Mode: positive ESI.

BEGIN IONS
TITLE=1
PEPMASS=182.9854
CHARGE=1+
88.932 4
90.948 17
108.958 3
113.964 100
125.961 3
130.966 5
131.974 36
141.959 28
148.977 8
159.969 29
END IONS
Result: Reads as inorganic or metal-containing ion. Eluted at 4.9 min.

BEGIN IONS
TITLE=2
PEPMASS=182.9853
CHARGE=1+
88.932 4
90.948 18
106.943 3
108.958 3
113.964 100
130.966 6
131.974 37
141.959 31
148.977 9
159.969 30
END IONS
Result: Reads as inorganic or metal-containing ion. Eluted at 4.7 min.

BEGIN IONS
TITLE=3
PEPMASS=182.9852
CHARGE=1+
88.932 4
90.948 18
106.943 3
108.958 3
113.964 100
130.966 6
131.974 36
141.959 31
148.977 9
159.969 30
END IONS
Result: Reads as inorganic or metal-containing ion. Eluted at 4.8 min.

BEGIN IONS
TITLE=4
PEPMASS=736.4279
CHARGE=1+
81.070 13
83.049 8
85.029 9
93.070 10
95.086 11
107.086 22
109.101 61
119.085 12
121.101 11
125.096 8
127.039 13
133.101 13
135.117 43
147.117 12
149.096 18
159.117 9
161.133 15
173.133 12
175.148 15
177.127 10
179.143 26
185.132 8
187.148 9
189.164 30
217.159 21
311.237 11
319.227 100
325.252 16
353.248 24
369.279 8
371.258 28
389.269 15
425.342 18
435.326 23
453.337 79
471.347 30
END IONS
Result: Likely formula C39H58O12 ([M+NH4]+, ion C39H62NO12+). Eluted at 4.2 min.
Fragment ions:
  471.347 C30H47O4+
  453.337 C30H45O3+
  435.326 C30H43O2+
  425.342 C29H45O2+
  389.269 C24H37O4+
  371.258 C24H35O3+
  369.279 C25H37O2+
  353.248 C24H33O2+
  325.252 C23H33O+
  319.227 C20H31O3+
  311.237 C22H31O+
  217.159 C15H21O+
  189.164 C14H21+
  187.148 C14H19+
  185.132 C14H17+
  179.143 C12H19O+
  177.127 C12H17O+
  175.148 C13H19+
  173.133 C13H17+
  161.133 C12H17+
  159.117 C12H15+
  149.096 C10H13O+
  147.117 C11H15+
  135.117 C10H15+
  133.101 C10H13+
  127.039 C6H7O3+
  125.096 C8H13O+
  121.101 C9H13+
  119.085 C9H11+
  109.101 C8H13+
  107.086 C8H11+
  95.086 C7H11+
  93.070 C7H9+
  85.029 C4H5O2+
  83.049 C5H7O+
  81.070 C6H9+

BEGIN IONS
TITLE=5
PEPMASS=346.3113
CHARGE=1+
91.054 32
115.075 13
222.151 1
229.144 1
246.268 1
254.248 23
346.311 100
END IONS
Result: Likely formula C23H40NO ([M]+, ion C23H40NO+). Eluted at 4.7 min.
Fragment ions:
  346.311 precursor
  254.248 C16H32NO+ loss of C7H8
  91.054 C7H7+
Candidates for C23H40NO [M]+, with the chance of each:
  CC(=O)CCCCCCCCCCCC[N+](C)(C)Cc1ccccc1: 0.46
  benzyl-dimethyl-tetradecanoylazanium, CCCCCCCCCCCCCC(=O)[N+](C)(C)Cc1ccccc1: 0.04
  other: 0.50

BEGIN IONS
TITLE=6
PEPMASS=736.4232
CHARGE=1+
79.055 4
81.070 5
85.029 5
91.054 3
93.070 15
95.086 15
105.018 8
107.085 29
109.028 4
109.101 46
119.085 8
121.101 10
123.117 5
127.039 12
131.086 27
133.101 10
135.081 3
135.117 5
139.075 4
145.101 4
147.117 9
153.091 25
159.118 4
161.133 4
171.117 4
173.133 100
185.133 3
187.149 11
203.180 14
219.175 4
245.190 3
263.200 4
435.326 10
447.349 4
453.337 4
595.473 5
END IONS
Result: Formula candidates: C46H58NO7+ (100% of fragment height). By mass alone: 173.133 C13H17+, 147.117 C11H15+, 135.117 C10H15+, 133.101 C10H13+, 131.086 C10H11+, 127.039 C6H7O3+, 123.117 C9H15+, 121.101 C9H13+, 119.085 C9H11+, 109.101 C8H13+, 107.085 C8H11+, 105.018 C3H5O4+, 95.086 C7H11+, 93.070 C7H9+. Eluted at 4.6 min.

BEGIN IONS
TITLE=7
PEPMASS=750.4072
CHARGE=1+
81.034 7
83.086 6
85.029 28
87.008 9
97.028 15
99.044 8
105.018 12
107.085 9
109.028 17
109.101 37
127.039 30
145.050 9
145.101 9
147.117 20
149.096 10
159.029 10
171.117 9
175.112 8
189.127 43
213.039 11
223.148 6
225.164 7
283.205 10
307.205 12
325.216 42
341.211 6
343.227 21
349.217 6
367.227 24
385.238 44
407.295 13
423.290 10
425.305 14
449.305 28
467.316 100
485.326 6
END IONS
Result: Likely formula C39H56O13 ([M+NH4]+, ion C39H60NO13+). Eluted at 4.3 min.
Fragment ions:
  485.326 C30H45O5+
  467.316 C30H43O4+
  449.305 C30H41O3+
  425.305 C28H41O3+
  423.290 C28H39O3+
  407.295 C28H39O2+
  385.238 C24H33O4+
  367.227 C24H31O3+
  349.217 C24H29O2+
  343.227 C22H31O3+
  341.211 C22H29O3+
  325.216 C22H29O2+
  307.205 C22H27O+
  283.205 C20H27O+
  225.164 C17H21+
  223.148 C17H19+
  213.039 C9H9O6+
  189.127 C13H17O+
  175.112 C12H15O+
  171.117 C13H15+
  159.029 C6H7O5+
  149.096 C10H13O+
  147.117 C11H15+
  145.101 C11H13+
  145.050 C6H9O4+
  127.039 C6H7O3+
  109.101 C8H13+
  109.028 C6H5O2+
  107.085 C8H11+
  105.018 C3H5O4+
  99.044 C5H7O2+
  97.028 C5H5O2+
  87.008 C3H3O3+
  85.029 C4H5O2+
  83.086 C6H11+
  81.034 C5H5O+
Candidates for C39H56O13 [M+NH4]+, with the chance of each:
  CC(C)=CC1CC(C)(O)C2C(CC3(C)C4CC=C5C(CC(OC6OC(COC(=O)CC(=O)O)C(O)C(O)C6O)C(=O)C5(C)C)C4(C)C(=O)CC23C)O1 (in silico): 0.17
  other: 0.83

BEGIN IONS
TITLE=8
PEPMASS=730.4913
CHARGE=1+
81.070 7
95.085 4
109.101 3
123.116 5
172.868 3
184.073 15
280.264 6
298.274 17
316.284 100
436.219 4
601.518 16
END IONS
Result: By mass alone: 123.116 C9H15+, 81.070 C6H9+. Eluted at 4.8 min.

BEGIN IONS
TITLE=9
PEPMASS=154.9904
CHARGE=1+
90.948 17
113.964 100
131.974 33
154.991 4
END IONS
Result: Reads as inorganic or metal-containing ion. Eluted at 4.9 min.

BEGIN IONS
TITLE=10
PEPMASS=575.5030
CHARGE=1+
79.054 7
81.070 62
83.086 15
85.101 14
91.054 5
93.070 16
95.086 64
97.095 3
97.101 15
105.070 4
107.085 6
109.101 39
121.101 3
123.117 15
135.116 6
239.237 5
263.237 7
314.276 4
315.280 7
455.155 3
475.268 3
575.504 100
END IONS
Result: Formula candidates: C37H67O4+ (88% of fragment height). Assuming C37H67O4+: peaks explained: 263.237 C18H31O+, 239.237 C16H31O+, 135.116 C10H15+, 123.117 C9H15+, 121.101 C9H13+, 109.101 C8H13+, 107.085 C8H11+, 105.070 C8H9+, 97.101 C7H13+, 95.086 C7H11+, 93.070 C7H9+, 91.054 C7H7+, 85.101 C6H13+, 83.086 C6H11+, 81.070 C6H9+, 79.054 C6H7+. Eluted at 4.9 min.

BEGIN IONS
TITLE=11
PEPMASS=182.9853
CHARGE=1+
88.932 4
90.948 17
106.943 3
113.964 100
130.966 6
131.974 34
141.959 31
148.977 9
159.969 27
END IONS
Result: Reads as inorganic or metal-containing ion. Eluted at 4.5 min.

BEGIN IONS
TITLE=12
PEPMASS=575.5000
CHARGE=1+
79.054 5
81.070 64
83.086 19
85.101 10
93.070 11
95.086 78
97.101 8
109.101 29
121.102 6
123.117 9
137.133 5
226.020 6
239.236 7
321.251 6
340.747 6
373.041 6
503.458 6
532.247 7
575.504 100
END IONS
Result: Formula candidates: C32H67N2O6+ (84% of fragment height). By mass alone: 137.133 C10H17+, 123.117 C9H15+, 121.102 C9H13+, 109.101 C8H13+, 97.101 C7H13+, 95.086 C7H11+, 93.070 C7H9+, 85.101 C6H13+, 83.086 C6H11+, 81.070 C6H9+, 79.054 C6H7+. Eluted at 4.8 min.

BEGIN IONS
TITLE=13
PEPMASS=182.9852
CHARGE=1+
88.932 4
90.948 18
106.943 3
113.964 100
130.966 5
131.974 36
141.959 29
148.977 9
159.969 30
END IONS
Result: Reads as inorganic or metal-containing ion. Eluted at 4.9 min.

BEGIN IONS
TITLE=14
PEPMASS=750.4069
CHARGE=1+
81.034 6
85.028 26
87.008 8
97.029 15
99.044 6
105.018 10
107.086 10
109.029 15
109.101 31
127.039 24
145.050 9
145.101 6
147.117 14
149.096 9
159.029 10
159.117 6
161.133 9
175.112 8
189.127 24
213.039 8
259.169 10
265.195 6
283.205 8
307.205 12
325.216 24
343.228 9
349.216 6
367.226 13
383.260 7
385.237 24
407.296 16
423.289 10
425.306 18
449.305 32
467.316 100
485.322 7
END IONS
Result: Likely formula C39H56O13 ([M+NH4]+, ion C39H60NO13+). Eluted at 4.2 min.
Fragment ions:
  467.316 C30H43O4+
  449.305 C30H41O3+
  425.306 C28H41O3+
  423.289 C28H39O3+
  407.296 C28H39O2+
  385.237 C24H33O4+
  367.226 C24H31O3+
  349.216 C24H29O2+
  343.228 C22H31O3+
  325.216 C22H29O2+
  307.205 C22H27O+
  283.205 C20H27O+
  265.195 C20H25+
  259.169 C17H23O2+
  213.039 C9H9O6+
  189.127 C13H17O+
  175.112 C12H15O+
  161.133 C12H17+
  159.117 C12H15+
  159.029 C6H7O5+
  149.096 C10H13O+
  147.117 C11H15+
  145.101 C11H13+
  145.050 C6H9O4+
  127.039 C6H7O3+
  109.101 C8H13+
  109.029 C6H5O2+
  107.086 C8H11+
  105.018 C3H5O4+
  99.044 C5H7O2+
  97.029 C5H5O2+
  87.008 C3H3O3+
  85.028 C4H5O2+
  81.034 C5H5O+
Candidates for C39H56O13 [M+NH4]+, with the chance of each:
  CC(C)=CC1CC(C)(O)C2C(CC3(C)C4CC=C5C(CC(OC6OC(COC(=O)CC(=O)O)C(O)C(O)C6O)C(=O)C5(C)C)C4(C)C(=O)CC23C)O1 (in silico): 0.17
  other: 0.83

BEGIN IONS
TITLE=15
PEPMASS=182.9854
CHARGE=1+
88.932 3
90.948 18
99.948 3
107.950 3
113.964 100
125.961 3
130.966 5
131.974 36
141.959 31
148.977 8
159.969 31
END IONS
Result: Reads as inorganic or metal-containing ion. Eluted at 4.6 min.

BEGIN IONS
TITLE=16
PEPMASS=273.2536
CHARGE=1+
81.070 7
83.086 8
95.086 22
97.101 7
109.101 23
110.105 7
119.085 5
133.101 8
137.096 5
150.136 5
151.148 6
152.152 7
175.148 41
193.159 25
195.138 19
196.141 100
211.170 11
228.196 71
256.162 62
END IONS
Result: Neutral losses: C2H7N to 228.196. By mass alone: 151.148 C11H19+, 109.101 C8H13+, 97.101 C7H13+, 95.086 C7H11+, 83.086 C6H11+, 81.070 C6H9+. Eluted at 4.2 min.

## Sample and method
Organism: Cucumis melo and Pseudomonas chlororaphis
Mass spectrometer: Q Exactive
Preparation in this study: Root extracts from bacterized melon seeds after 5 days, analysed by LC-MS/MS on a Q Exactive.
Strain: FZB42
Time: 5 days
Material: seed root
Setting: root position: inicio
Data set: Bacterized roots 3
